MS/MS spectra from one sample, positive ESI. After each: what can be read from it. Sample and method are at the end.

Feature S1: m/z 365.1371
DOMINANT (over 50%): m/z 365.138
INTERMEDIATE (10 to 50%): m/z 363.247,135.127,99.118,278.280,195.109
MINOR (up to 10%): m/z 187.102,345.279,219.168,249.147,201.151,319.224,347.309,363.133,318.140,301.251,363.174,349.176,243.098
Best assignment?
Best ion formula, uncertain: C20H22NaO5+. A better scan would help confirm this. Retention 7.9 min.

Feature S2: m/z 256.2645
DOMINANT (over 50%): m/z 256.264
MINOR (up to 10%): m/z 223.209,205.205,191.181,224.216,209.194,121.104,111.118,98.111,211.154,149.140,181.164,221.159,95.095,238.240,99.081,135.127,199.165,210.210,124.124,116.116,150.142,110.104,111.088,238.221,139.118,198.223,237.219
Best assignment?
Best ion formula, uncertain: C16H34NO+. A better scan would help confirm this. Retention 7.9 min.

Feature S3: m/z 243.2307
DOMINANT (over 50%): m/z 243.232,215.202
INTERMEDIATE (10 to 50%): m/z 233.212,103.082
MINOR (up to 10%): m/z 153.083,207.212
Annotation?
Composition C15H31O2+; not identified further. A better scan would help confirm this. Retention 7.9 min.

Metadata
Source: Homo sapiens
Instrument: maXis
Preparation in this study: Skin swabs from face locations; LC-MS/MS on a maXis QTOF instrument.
Run details: time: day 1, 4 hours after first use; material: facial skin swab; treatment: Colgate facial cleanser
Study: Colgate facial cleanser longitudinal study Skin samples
Tags: Facial cleanser, skin, temporal
